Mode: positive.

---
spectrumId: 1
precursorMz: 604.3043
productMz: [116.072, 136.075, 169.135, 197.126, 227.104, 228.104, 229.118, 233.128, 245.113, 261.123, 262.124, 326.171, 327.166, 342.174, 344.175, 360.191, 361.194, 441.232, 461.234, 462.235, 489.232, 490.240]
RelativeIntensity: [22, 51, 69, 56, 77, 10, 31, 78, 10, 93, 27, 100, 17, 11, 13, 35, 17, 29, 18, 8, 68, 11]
[M+H]+ of C29H41N5O9; probably beta-casochemotide-1, CC(C)C(NC(=O)C1CCCN1C(=O)C(N)Cc1ccc(O)cc1)C(=O)NC(CCC(=O)O)C(=O)N1CCCC1C(=O)O or a near isomer. (p = 0.72). Retention time: 2.3 min.
Ranked candidates for C29H41N5O9 [M+H]+: beta-casochemotide-1, CC(C)C(NC(=O)C1CCCN1C(=O)C(N)Cc1ccc(O)cc1)C(=O)NC(CCC(=O)O)C(=O)N1CCCC1C(=O)O (72%) | none of these (28%)
Peak assignments: 116.072 = C5H10NO2+ | 136.075 = C8H10NO+ | 169.135 = C9H17N2O+ | 228.104 = C14H14NO2+ | 229.118 = C10H17N2O4+ | 233.128 = C13H17N2O2+ | 245.113 = C10H17N2O5+ | 261.123 = C14H17N2O3+ | 262.124 = C18H16NO+ | 461.234 = C23H33N4O6+ (C6H9NO3 lost) | 489.232 = C24H33N4O7+ (C5H9NO2 lost)

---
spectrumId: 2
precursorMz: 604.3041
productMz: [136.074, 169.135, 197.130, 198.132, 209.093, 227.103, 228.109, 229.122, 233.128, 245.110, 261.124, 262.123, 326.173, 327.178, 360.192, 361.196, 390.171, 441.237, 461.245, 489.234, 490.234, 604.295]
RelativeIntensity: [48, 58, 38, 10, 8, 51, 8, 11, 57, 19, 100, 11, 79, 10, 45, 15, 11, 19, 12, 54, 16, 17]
C29H42N5O9+; most likely C29H41N5O9 as [M+H]+. No structure assigned. A better scan would help confirm this. (p = 0.80). Retention time: 2.3 min.
Ranked candidates for C29H41N5O9 [M+H]+: beta-casochemotide-1, CC(C)C(NC(=O)C1CCCN1C(=O)C(N)Cc1ccc(O)cc1)C(=O)NC(CCC(=O)O)C(=O)N1CCCC1C(=O)O (33%) | none of these (67%)
Peak assignments: 169.135 = C9H17N2O+ | 209.093 = C10H13N2O3+ | 227.103 = C10H15N2O4+ | 229.122 = C15H17O2+ | 233.128 = C13H17N2O2+ | 261.124 = C14H17N2O3+ | 262.123 = C18H16NO+ | 489.234 = C24H33N4O7+ (C5H9NO2 lost) | 604.295 = precursor

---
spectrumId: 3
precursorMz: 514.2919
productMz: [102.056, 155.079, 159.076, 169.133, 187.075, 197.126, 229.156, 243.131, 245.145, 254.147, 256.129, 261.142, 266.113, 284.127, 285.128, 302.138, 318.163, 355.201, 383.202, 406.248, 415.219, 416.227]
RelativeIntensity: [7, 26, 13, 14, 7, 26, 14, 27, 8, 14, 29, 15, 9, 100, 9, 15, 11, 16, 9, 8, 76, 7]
Tentative composition C28H40N3O6+. (p = 0.58). Retention time: 2.3 min.
Ranked candidates for C28H39N3O6 [M+H]+: CCC(C)C(N)C(=O)OC12CCC(=O)C3Oc4c(OC(=O)C(N)C(C)C)ccc5c4C31CCN(C)C2C5 (21%) | none of these (79%)
Peak assignments: 102.056 = C4H8NO2+ | 159.076 = C6H11N2O3+ | 169.133 = C9H17N2O+ | 187.075 = C12H11O2+ | 197.126 = C10H17N2O2+ | 229.156 = C11H21N2O3+ | 243.131 = C11H19N2O4+ | 256.129 = C11H18N3O4+ | 266.113 = C12H16N3O4+ | 355.201 = C21H27N2O3+ (C7H13NO3 lost) | 383.202 = C27H27O2+ (CH13N3O4 lost) | 406.248 = C25H32N3O2+ (C3H8O4 lost) | 415.219 = C23H31N2O5+ (C5H9NO lost)

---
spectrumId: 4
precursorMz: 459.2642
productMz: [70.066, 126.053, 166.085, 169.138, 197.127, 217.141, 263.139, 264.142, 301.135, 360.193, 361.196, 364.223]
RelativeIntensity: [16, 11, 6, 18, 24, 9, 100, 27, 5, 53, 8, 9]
Tentative composition C24H35N4O5+. A better scan would help confirm this. (p = 0.72). Retention time: 2.6 min.
Ranked candidates for C24H34N4O5 [M+H]+: CC(C)C(N)C(=O)N1CCCC1C(=O)N1CCCC1C(=O)NC(Cc1ccccc1)C(=O)O (in silico) (7%) | CC(C)C(NC(=O)C1CCCN1)C(=O)N1CCCC1C(=O)NC(Cc1ccccc1)C(=O)O (in silico) (3%) | none of these (90%)
Peak assignments: 70.066 = C4H8N+ | 197.127 = C10H17N2O2+ | 263.139 = C14H19N2O3+ (C10H16N2O2 lost) | 360.193 = C19H26N3O4+ (C5H9NO lost) | 364.223 = C19H30N3O4+ (C5H5NO lost)

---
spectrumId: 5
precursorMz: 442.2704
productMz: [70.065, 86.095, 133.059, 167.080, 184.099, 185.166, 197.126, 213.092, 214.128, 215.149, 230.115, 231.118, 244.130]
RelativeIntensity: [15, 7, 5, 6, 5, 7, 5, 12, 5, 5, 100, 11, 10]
C20H36N5O6+; most likely C20H35N5O6 as [M+H]+. No structure assigned. A better scan would help confirm this. (p = 0.80). Retention time: 1.8 min.
Peak assignments: 70.065 = C4H8N+ | 86.095 = C5H12N+ | 185.166 = C10H21N2O+ | 197.126 = C5H17N4O4+ | 213.092 = C14H13O2+ | 214.128 = C8H16N5O2+ | 215.149 = C9H19N4O2+ | 244.130 = C10H18N3O4+ (C10H18N2O2 lost)

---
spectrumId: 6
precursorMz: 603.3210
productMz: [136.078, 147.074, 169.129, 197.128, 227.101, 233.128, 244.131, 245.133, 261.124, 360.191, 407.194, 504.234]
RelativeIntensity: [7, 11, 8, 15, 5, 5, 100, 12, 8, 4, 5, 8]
[M+H]+ of C29H42N6O8; probably CC(C)C(N)C(=O)N1CCCC1C(=O)NC(Cc1ccc(O)cc1)C(=O)N1CCCC1C(=O)NC(CCC(N)=O)C(=O)O or a near isomer. Class: Polypeptides. (p = 0.77). Retention time: 2.1 min.
Ranked candidates for C29H42N6O8 [M+H]+: CC(C)C(N)C(=O)N1CCCC1C(=O)NC(Cc1ccc(O)cc1)C(=O)N1CCCC1C(=O)NC(CCC(N)=O)C(=O)O (77%) | none of these (23%)
Peak assignments: 197.128 = C10H17N2O2+ | 233.128 = C13H17N2O2+ | 261.124 = C14H17N2O3+ | 504.234 = C25H34N3O8+ (C4H9N3 lost)

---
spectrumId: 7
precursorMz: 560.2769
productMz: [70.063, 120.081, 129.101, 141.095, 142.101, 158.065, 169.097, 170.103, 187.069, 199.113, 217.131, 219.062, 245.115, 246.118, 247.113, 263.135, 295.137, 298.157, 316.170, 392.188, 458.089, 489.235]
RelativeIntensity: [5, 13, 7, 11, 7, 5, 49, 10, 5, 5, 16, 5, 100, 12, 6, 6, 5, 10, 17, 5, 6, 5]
[M+H]+ of C27H37N5O8; probably CC(N)C(=O)N1CCCC1C(=O)NC(Cc1ccccc1)C(=O)N1CCCC1C(=O)NC(CCC(=O)O)C(=O)O or a near isomer. (p = 0.71). Retention time: 2.3 min.
Ranked candidates for C27H37N5O8 [M+H]+: CC(N)C(=O)N1CCCC1C(=O)NC(Cc1ccccc1)C(=O)N1CCCC1C(=O)NC(CCC(=O)O)C(=O)O (71%) | none of these (29%)
Peak assignments: 70.063 = C4H8N+ | 120.081 = C8H10N+ | 129.101 = C6H13N2O+ | 169.097 = C8H13N2O2+ | 199.113 = C14H15O+ | 219.062 = C7H11N2O6+ | 247.113 = C18H15O+ | 263.135 = C9H19N4O5+ | 489.235 = C24H33N4O7+ (C3H5NO lost)

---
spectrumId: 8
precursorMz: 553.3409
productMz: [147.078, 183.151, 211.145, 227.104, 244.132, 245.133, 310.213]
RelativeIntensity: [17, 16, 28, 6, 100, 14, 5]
Tentatively CC(C)CC(N)C(=O)N1CCCC1C(=O)NC(C(=O)N1CCCC1C(=O)NC(CCC(N)=O)C(=O)O)C(C)C or a related isomer (C26H44N6O7, [M+H]+). (p = 0.54). Retention time: 2.2 min.
Ranked candidates for C26H44N6O7 [M+H]+: CC(C)CC(N)C(=O)N1CCCC1C(=O)NC(C(=O)N1CCCC1C(=O)NC(CCC(N)=O)C(=O)O)C(C)C (54%) | CCC(C)C(N)C(=O)N1CCCC1C(=O)NC(C(=O)N1CCCC1C(=O)NC(CCC(N)=O)C(=O)O)C(C)C (in silico) (7%) | none of these (39%)
Peak assignments: 147.078 = C5H11N2O3+ | 183.151 = C10H19N2O+ | 211.145 = C11H19N2O2+

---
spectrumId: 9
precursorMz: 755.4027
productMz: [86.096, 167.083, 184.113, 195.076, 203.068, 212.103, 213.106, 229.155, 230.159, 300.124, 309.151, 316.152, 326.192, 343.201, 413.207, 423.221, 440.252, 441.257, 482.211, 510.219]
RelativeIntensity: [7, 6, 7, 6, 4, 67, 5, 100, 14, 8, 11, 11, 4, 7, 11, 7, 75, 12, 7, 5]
C33H55N8O12+; most likely C33H54N8O12 as [M+H]+. No structure assigned. A better scan would help confirm this. (p = 0.81). Retention time: 2.6 min.
Peak assignments: 86.096 = C5H12N+ | 167.083 = C8H11N2O2+ | 195.076 = C9H11N2O3+ | 212.103 = C9H14N3O3+ | 229.155 = C11H21N2O3+

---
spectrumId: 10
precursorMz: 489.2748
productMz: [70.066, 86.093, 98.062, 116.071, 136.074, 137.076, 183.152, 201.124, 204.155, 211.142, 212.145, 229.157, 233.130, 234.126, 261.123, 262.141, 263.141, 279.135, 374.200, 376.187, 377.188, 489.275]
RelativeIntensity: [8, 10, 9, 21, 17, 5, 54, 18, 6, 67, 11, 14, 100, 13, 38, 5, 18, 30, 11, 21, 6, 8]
Tentatively CC(C)CC(N)C(=O)N1CCCC1C(=O)NC(Cc1ccc(O)cc1)C(=O)N1CCCC1C(=O)O or a related isomer (C25H36N4O6, [M+H]+). (p = 0.52). Retention time: 2.5 min.
Ranked candidates for C25H36N4O6 [M+H]+: CC(C)CC(N)C(=O)N1CCCC1C(=O)NC(Cc1ccc(O)cc1)C(=O)N1CCCC1C(=O)O (34%) | CCC(C)C(N)C(=O)N1CCCC1C(=O)NC(Cc1ccc(O)cc1)C(=O)N1CCCC1C(=O)O (in silico) (6%) | none of these (60%)
Peak assignments: 70.066 = C4H8N+ | 116.071 = C5H10NO2+ | 201.124 = C9H17N2O3+ | 261.123 = C14H17N2O3+ | 489.275 = precursor

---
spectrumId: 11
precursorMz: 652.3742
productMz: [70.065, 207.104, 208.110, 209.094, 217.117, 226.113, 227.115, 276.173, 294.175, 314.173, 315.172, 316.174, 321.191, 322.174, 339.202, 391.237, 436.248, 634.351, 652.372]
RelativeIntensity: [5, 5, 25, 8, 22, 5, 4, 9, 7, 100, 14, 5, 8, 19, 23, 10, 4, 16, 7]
C30H50N7O9+; most likely C30H49N7O9 as [M+H]+. No structure assigned. Class: Polypeptides. (p = 0.87). Retention time: 2.2 min.
Ranked candidates for C30H49N7O9 [M+H]+: CC(C)CC(NC(=O)C1CCCN1C(=O)C(N)CCC(N)=O)C(=O)N1CCCC1C(=O)N1CCCC1C(=O)NC(C(=O)O)C(C)O (in silico) (13%) | none of these (87%)
Peak assignments: 70.065 = C4H8N+ | 226.113 = C5H16N5O5+ | 294.175 = C10H24N5O5+ | 391.237 = C20H31N4O4+ | 634.351 = C30H48N7O8+ (H2O lost) | 652.372 = precursor

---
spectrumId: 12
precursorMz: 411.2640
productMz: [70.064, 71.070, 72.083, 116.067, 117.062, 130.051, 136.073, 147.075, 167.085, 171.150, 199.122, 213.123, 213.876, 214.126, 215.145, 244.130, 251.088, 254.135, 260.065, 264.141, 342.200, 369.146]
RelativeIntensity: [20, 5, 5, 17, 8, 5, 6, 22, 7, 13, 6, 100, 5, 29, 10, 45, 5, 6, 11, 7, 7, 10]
Tentatively CC(C)C(N)C(=O)NC(C(=O)N1CCCC1C(=O)N1CCCC1C(=O)O)C(C)C or a related isomer (C20H34N4O5, [M+H]+). (p = 0.67). Retention time: 2.0 min.
Ranked candidates for C20H34N4O5 [M+H]+: CC(C)C(N)C(=O)NC(C(=O)N1CCCC1C(=O)N1CCCC1C(=O)O)C(C)C (67%) | none of these (33%)
Peak assignments: 70.064 = C4H8N+ | 130.051 = C5H8NO3+ | 147.075 = C5H11N2O3+ | 167.085 = C13H11+ | 171.150 = C9H19N2O+ | 199.122 = C13H15N2+ | 213.123 = C10H17N2O3+ (C10H18N2O2 lost) | 215.145 = C15H19O+ (C5H16N4O4 lost) | 244.130 = C10H18N3O4+ (C10H17NO lost) | 264.141 = C18H18NO+ (C2H17N3O4 lost) | 342.200 = C16H28N3O5+ (C4H7N lost)

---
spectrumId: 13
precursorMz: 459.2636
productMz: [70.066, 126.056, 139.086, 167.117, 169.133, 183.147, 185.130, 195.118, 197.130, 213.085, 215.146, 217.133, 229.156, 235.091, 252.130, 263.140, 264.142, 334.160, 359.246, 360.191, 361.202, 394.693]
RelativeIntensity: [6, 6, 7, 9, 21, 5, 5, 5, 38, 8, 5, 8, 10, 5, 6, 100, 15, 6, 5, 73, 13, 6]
Tentative composition C24H35N4O5+. A better scan would help confirm this. (p = 0.68). Retention time: 2.5 min.
Ranked candidates for C24H34N4O5 [M+H]+: CC(C)C(N)C(=O)N1CCCC1C(=O)N1CCCC1C(=O)NC(Cc1ccccc1)C(=O)O (in silico) (7%) | CC(C)C(NC(=O)C1CCCN1)C(=O)N1CCCC1C(=O)NC(Cc1ccccc1)C(=O)O (in silico) (3%) | none of these (90%)
Peak assignments: 70.066 = C4H8N+ | 126.056 = C6H8NO2+ | 139.086 = C7H11N2O+ | 167.117 = C9H15N2O+ | 169.133 = C9H17N2O+ | 185.130 = C9H17N2O2+ | 195.118 = C15H15+ | 197.130 = C10H17N2O2+ | 213.085 = C9H13N2O4+ | 217.133 = C13H17N2O+ | 229.156 = C11H21N2O3+ | 263.140 = C14H19N2O3+ (C10H16N2O2 lost) | 359.246 = C20H31N4O2+ (C4H4O3 lost) | 360.191 = C19H26N3O4+ (C5H9NO lost)

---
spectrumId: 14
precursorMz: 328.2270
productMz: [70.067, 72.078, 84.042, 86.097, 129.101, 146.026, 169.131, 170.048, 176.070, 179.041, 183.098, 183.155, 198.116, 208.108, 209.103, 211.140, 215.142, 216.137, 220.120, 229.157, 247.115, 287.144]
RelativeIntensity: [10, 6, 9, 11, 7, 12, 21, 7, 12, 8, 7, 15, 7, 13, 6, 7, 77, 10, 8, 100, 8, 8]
Tentative composition C16H30N3O4+. A better scan would help confirm this. (p = 0.81). Retention time: 2.2 min.
Ranked candidates for C16H29N3O4 [M+H]+: Ile-Pro-Val, CCC(C)C(N)C(=O)N1CCCC1C(=O)NC(C(=O)O)C(C)C (15%) | Leu-Pro-Val, CC(C)CC(N)C(=O)N1CCCC1C(=O)NC(C(=O)O)C(C)C (5%) | CCC(C)C(NC(=O)C1CCCN1C(=O)C(N)C(C)C)C(=O)O (4%) | none of these (76%)
Peak assignments: 86.097 = C5H12N+ | 129.101 = C6H13N2O+ (C10H17NO3 lost) | 176.070 = C10H10NO2+ (C6H20N2O2 lost) | 215.142 = C15H19O+ (CH11N3O3 lost) | 229.157 = C11H21N2O3+ (C5H9NO lost)

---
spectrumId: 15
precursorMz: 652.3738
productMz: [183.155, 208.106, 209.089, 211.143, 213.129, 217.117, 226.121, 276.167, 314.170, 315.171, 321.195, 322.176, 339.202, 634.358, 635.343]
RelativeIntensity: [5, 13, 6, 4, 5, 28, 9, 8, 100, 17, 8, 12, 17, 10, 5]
C30H50N7O9+; most likely C30H49N7O9 as [M+H]+. No structure assigned. Class: Polypeptides. (p = 0.89). Retention time: 2.1 min.
Ranked candidates for C30H49N7O9 [M+H]+: CC(C)CC(NC(=O)C1CCCN1C(=O)C(N)CCC(N)=O)C(=O)N1CCCC1C(=O)N1CCCC1C(=O)NC(C(=O)O)C(C)O (in silico) (13%) | none of these (87%)
Peak assignments: 209.089 = C5H13N4O5+ | 211.143 = C11H19N2O2+ | 276.167 = C10H22N5O4+ | 634.358 = C30H48N7O8+ (H2O lost) | 635.343 = C30H47N6O9+ (NH3 lost)

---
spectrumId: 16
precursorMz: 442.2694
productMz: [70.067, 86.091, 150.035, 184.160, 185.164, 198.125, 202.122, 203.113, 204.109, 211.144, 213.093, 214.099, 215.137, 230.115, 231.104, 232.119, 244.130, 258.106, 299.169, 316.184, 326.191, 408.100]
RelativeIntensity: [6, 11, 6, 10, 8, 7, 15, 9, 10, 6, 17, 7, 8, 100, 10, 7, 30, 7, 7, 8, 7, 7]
C20H36N5O6+; most likely C20H35N5O6 as [M+H]+. No structure assigned. A better scan would help confirm this. (p = 0.80). Retention time: 1.8 min.
Peak assignments: 70.067 = C4H8N+ | 185.164 = C10H21N2O+ | 198.125 = C9H16N3O2+ | 202.122 = C13H16NO+ | 203.113 = C7H15N4O3+ | 204.109 = C6H14N5O3+ | 211.144 = C11H19N2O2+ | 213.093 = C14H13O2+ | 244.130 = C10H18N3O4+ (C10H18N2O2 lost) | 258.106 = C10H16N3O5+ (C10H20N2O lost) | 299.169 = C13H23N4O4+ (C7H13NO2 lost) | 316.184 = C14H26N3O5+ (C6H10N2O lost)

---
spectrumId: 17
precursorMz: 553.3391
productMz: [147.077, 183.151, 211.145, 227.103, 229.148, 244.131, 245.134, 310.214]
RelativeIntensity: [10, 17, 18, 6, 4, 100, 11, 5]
Tentatively CC(C)CC(N)C(=O)N1CCCC1C(=O)NC(C(=O)N1CCCC1C(=O)NC(CCC(N)=O)C(=O)O)C(C)C or a related isomer (C26H44N6O7, [M+H]+). (p = 0.53). Retention time: 2.2 min.
Ranked candidates for C26H44N6O7 [M+H]+: CC(C)CC(N)C(=O)N1CCCC1C(=O)NC(C(=O)N1CCCC1C(=O)NC(CCC(N)=O)C(=O)O)C(C)C (53%) | CCC(C)C(N)C(=O)N1CCCC1C(=O)NC(C(=O)N1CCCC1C(=O)NC(CCC(N)=O)C(=O)O)C(C)C (in silico) (7%) | none of these (40%)
Peak assignments: 147.077 = C5H11N2O3+ | 183.151 = C10H19N2O+ | 211.145 = C11H19N2O2+

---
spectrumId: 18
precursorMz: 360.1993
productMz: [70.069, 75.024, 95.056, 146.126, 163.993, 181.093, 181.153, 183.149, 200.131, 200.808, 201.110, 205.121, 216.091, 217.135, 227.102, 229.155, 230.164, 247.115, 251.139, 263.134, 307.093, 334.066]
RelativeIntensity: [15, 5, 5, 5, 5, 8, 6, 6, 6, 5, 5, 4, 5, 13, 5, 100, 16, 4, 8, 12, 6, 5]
Tentative composition C16H30N3O4S+. A better scan would help confirm this. (p = 0.65). Retention time: 2.3 min.
Ranked candidates for C16H29N3O4S [M+H]+: Met-Pro-Ile, CCC(C)C(NC(=O)C1CCCN1C(=O)C(N)CCSC)C(=O)O (21%) | Met-Pro-Leu, CSCCC(N)C(=O)N1CCCC1C(=O)NC(CC(C)C)C(=O)O (7%) | none of these (72%)
Peak assignments: 183.149 = C10H19N2O+ (C6H11NO3S lost) | 205.121 = C13H17O2+ (C3H13N3O2S lost) | 227.102 = C10H15N2O4+ (C6H15NS lost) | 229.155 = C11H21N2O3+ (C5H9NOS lost) | 230.164 = C14H20N3+ (C2H10O4S lost) | 247.115 = C15H19OS+ (CH11N3O3 lost) | 251.139 = C13H19N2O3+ (C3H11NOS lost)

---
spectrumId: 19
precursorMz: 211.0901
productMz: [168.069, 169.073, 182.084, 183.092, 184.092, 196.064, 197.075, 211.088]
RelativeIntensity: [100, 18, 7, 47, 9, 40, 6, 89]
[M+H]+ of C13H10N2O, probably Pyocyanin, C[n+]1c2ccccc2nc2c([O-])cccc21. Class: Diazanaphthalenes. (p = 0.88). Retention time: 1.8 min.
Ranked candidates for C13H10N2O [M+H]+: Pyocyanin, C[n+]1c2ccccc2nc2c([O-])cccc21 (88%) | none of these (12%)
Peak assignments: 183.092 = C12H11N2+ (CO lost) | 211.088 = precursor

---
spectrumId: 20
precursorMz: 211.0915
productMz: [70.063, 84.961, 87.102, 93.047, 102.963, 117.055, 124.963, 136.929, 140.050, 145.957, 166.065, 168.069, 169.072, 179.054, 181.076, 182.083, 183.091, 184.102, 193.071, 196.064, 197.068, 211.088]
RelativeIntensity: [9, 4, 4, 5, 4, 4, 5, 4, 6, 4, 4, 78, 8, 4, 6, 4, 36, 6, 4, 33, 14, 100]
Tentative composition C10H15N2OS+. Another ion of the same compound would help confirm this. Some main peaks are unassigned, so the spectrum may be mixed. Retention time: 1.8 min.

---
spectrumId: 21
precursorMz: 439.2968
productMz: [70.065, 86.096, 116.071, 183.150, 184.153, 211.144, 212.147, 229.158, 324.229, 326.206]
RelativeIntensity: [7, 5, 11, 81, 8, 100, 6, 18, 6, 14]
Tentative composition C22H39N4O5+. A better scan would help confirm this. (p = 0.71). Retention time: 2.7 min.
Ranked candidates for C22H38N4O5 [M+H]+: CCC(C)C(N)C(=O)N1CCCC1C(=O)NC(CC(C)C)C(=O)N1CCCC1C(=O)O (in silico) (5%) | CC(C)CC(N)C(=O)N1CCCC1C(=O)NC(CC(C)C)C(=O)N1CCCC1C(=O)O (in silico) (4%) | CCC(C)C(NC(=O)C1CCCN1C(=O)C(N)CC(C)C)C(=O)N1CCCC1C(=O)O (in silico) (3%) | none of these (88%)
Peak assignments: 70.065 = C4H8N+ | 86.096 = C5H12N+ | 116.071 = C5H10NO2+ | 183.150 = C10H19N2O+ | 211.144 = C11H19N2O2+ | 229.158 = C16H21O+ | 324.229 = C17H30N3O3+ (C5H9NO2 lost) | 326.206 = C16H28N3O4+ (C6H11NO lost)

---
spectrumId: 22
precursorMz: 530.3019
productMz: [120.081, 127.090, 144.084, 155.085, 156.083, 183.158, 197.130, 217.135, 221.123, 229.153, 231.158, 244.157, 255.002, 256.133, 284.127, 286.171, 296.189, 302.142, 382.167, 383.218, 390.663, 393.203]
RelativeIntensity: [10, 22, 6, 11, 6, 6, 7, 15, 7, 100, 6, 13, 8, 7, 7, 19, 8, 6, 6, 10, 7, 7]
Tentatively CCC(C)C(NC(=O)C1CCCN1C(=O)CNC(=O)C1CCCN1C(=O)C(N)Cc1ccccc1)C(=O)O or a related isomer (C27H39N5O6, [M+H]+). Class: Polypeptides. A better scan would help confirm this. (p = 0.52). Retention time: 2.6 min.
Ranked candidates for C27H39N5O6 [M+H]+: CCC(C)C(NC(=O)C1CCCN1C(=O)CNC(=O)C1CCCN1C(=O)C(N)Cc1ccccc1)C(=O)O (33%) | CC(C)CC(NC(=O)C1CCCN1C(=O)CNC(=O)C1CCCN1C(=O)C(N)Cc1ccccc1)C(=O)O (in silico) (7%) | CCC(C)C(NC(=O)C1CCCN1C(=O)C(Cc1ccccc1)NC(=O)C1CCCN1C(=O)CN)C(=O)O (3%) | none of these (57%)
Peak assignments: 120.081 = C8H10N+ | 155.085 = C12H11+ | 217.135 = C13H17N2O+ | 221.123 = C7H17N4O4+ | 229.153 = C11H21N2O3+ | 244.157 = C13H18N5+ | 256.133 = C16H18NO2+ | 286.171 = C8H24N5O6+ | 302.142 = C17H20NO4+

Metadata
Organism or sample type: Pseudomonas aeruginosa
Acquired on: microTOF LC
Study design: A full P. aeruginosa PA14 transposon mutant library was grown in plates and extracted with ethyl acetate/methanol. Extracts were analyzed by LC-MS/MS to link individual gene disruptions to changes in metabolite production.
Strain: PA14
Genotype: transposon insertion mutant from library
Extract: ethyl acetate/methanol
Dataset: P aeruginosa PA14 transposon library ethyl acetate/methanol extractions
Tags: proteomics
